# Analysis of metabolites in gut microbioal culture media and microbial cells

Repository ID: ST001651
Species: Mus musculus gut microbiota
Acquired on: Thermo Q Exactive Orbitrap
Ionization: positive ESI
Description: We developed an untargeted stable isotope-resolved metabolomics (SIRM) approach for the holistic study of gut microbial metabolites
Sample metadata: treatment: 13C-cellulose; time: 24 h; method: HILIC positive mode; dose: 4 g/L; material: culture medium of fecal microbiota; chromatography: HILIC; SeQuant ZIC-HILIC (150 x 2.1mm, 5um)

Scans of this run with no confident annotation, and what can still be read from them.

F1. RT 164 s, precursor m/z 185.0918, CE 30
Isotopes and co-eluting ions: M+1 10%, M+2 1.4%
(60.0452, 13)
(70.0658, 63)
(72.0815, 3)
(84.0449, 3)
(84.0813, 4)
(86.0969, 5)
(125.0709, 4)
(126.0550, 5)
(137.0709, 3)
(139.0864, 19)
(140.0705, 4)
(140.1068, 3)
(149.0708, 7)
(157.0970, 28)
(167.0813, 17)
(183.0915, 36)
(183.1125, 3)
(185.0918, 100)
Ion C8H13N2O3+, likely [M+H]+ of C8H12N2O3; structure open.
Chance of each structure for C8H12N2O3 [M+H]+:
- O=C1NC(CO)C(=O)N2CCCC12 (0.32)
- O=C1C(CO)NC(=O)N2CCCC12 (0.07)
- not listed (0.61)

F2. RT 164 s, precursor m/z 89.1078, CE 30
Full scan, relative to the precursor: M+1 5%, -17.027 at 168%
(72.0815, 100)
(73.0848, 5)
Ion C4H13N2+, likely [M+H]+ of C4H12N2; structure open.
Chance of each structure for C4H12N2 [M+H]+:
- Putrescine, NCCCCN (0.11)
- 1,1-Dimethylethylenediamine, CN(C)CCN (0.05)
- N-Ethylethylenediamine, CCNCCN (0.03)
- not listed (0.81)

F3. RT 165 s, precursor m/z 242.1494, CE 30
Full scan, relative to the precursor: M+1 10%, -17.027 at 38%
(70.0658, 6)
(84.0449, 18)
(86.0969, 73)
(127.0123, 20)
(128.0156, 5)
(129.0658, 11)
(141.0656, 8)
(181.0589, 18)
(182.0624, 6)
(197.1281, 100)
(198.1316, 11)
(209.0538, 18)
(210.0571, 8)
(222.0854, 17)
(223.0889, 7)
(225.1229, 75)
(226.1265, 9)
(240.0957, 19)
Tentatively CC(C)CC1NC(=O)C(CCC(N)=O)NC1=O or a related isomer (C11H19N3O3, [M+H]+).
Chance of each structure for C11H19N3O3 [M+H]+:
- CC(C)CC1NC(=O)C(CCC(N)=O)NC1=O (0.34)
- not listed (0.66)

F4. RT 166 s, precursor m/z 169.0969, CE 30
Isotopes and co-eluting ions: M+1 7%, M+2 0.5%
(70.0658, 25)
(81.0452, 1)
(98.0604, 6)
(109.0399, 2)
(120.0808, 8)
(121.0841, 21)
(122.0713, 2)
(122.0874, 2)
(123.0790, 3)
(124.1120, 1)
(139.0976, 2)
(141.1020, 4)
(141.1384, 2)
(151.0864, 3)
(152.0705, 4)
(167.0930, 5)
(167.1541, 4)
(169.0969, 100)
Ion C8H13N2O2+, likely [M+H]+ of C8H12N2O2; structure open. A better scan would help confirm this.
Chance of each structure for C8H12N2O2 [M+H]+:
- Cyclo(-Ala-Pro), CC1N=C(O)C2CCCN2C1=O (0.16)
- N-prop-2-enoylpyrrolidine-2-carboxamide, C=CC(=O)NC(=O)C1CCCN1 (0.15)
- not listed (0.69)

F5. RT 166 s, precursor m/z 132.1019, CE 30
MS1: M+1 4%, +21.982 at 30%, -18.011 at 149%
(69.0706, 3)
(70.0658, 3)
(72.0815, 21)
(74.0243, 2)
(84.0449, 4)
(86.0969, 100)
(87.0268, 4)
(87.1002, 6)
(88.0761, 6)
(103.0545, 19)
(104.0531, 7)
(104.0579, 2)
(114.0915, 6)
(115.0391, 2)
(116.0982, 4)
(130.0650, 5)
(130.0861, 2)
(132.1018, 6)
Tentatively Leucine, CC(C)CC(N)C(=O)O or a related isomer (C6H13NO2, [M+H]+). Class: Carboxylic acids and derivatives.
Chance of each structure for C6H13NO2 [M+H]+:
- Leucine, CC(C)CC(N)C(=O)O (0.55)
- not listed (0.45)

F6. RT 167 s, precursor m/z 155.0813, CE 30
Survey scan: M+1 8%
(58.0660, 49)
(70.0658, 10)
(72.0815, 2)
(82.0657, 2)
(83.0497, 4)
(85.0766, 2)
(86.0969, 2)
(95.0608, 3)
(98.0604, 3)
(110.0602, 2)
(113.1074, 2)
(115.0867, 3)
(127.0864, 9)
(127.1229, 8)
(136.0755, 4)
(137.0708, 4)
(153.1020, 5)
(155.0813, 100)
Ion C7H11N2O2+, likely [M+H]+ of C7H10N2O2; structure open.
Chance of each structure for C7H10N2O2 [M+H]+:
- Cyclo-prolylglycine, O=C1NCC(=O)N2CCCC12 (0.20)
- not listed (0.80)

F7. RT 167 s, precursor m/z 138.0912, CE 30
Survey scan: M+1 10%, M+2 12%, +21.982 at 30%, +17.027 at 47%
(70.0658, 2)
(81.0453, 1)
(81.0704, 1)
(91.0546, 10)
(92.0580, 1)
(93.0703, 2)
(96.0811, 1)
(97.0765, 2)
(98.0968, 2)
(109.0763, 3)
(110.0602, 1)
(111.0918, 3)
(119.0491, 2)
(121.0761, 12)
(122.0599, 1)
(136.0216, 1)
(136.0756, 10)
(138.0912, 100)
Ion C8H12NO+, likely [M+H]+ of C8H11NO; structure open.

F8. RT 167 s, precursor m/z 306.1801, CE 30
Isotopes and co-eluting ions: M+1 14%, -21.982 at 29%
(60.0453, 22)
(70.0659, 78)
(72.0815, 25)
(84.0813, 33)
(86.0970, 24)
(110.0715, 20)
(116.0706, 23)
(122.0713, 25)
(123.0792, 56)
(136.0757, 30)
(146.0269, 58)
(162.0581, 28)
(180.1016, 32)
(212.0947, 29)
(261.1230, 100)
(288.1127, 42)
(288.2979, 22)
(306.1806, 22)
Neutral losses: C2H7N to 261.1230. Low-mass fragments fit 136.0757 C8H10NO+, 122.0713 C6H8N3+, 116.0706 C5H10NO2+, 110.0715 C5H8N3+, 86.0970 C5H12N+, 84.0813 C5H10N+, 72.0815 C4H10N+, 70.0659 C4H8N+. Commonly read as 136.0757 (tyrosine immonium), 110.0715 (histidine immonium), 86.0970 (leucine or isoleucine immonium), though other structures fit.

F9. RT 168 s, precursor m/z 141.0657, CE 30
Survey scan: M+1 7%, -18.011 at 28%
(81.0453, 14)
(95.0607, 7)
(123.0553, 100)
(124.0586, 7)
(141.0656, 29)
Tentatively imidazole propionate, O=C(O)CCc1c[nH]cn1 (C6H8N2O2, [M+H]+).
Chance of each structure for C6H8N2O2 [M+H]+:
- imidazole propionate, O=C(O)CCc1c[nH]cn1 (0.53)
- 2-(1,2-dihydropyrazin-2-yl)acetic acid, O=C(O)CC1C=NC=CN1 (0.05)
- not listed (0.42)

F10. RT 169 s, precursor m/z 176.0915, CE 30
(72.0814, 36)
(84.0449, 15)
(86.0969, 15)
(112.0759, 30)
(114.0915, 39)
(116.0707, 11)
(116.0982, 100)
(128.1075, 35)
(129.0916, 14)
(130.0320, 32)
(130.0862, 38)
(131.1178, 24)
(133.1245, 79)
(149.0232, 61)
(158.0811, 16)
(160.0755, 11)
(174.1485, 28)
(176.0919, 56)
Neutral losses: CH2O2 to 130.0862, CH2O2 + H2O to 112.0759. Low-mass fragments fit 158.0811 C7H12NO3+, 130.0862 C6H12NO2+, 128.1075 C7H14NO+, 114.0915 C6H12NO+, 112.0759 C6H10NO+, 86.0969 C5H12N+, 84.0449 C4H6NO+, 72.0814 C4H10N+. Commonly read as 86.0969 (leucine or isoleucine immonium), 84.0449 (glutamate or glutamine fragment), though other structures fit. The spectrum may be mixed.

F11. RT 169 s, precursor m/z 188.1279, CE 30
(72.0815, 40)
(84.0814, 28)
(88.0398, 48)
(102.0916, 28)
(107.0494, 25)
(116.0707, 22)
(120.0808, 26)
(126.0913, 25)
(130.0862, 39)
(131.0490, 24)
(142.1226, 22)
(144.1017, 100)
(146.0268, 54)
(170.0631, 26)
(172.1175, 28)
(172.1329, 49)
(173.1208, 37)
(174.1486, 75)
Ion C9H18NO3+, likely [M+H]+ of C9H17NO3; structure open. The spectrum may be mixed.

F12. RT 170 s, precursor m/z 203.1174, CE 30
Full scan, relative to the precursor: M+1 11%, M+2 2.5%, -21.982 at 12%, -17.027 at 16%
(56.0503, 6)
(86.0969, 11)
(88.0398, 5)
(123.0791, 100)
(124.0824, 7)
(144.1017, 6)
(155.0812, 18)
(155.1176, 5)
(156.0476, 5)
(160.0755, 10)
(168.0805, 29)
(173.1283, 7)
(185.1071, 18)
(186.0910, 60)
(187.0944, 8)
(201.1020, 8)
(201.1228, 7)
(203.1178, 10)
Best ion formula, uncertain: C12H15N2O+. Another ion of the same compound would help confirm this.

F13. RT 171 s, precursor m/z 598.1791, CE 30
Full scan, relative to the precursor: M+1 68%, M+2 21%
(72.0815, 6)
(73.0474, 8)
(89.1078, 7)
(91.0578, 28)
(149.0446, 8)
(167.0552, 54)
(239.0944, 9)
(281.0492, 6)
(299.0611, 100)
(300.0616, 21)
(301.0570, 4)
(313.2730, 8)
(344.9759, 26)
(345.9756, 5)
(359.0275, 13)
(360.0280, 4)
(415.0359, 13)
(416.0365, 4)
Reads as siloxane background ion.

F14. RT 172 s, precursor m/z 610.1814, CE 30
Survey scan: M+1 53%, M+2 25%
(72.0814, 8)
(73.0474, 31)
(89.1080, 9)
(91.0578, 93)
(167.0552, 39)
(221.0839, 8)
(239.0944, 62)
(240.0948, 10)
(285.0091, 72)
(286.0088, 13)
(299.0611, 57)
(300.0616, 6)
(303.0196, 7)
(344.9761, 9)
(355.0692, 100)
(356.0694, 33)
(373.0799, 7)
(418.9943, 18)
Reads as siloxane background ion.

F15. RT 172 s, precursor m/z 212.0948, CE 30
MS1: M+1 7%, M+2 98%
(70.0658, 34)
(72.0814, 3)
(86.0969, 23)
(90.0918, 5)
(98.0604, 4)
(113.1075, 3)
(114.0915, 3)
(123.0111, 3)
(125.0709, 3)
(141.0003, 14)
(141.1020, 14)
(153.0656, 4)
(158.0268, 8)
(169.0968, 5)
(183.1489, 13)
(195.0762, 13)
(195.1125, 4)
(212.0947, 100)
Best ion formula, uncertain: C7H18NO4S+. The call may need more than this one scan.
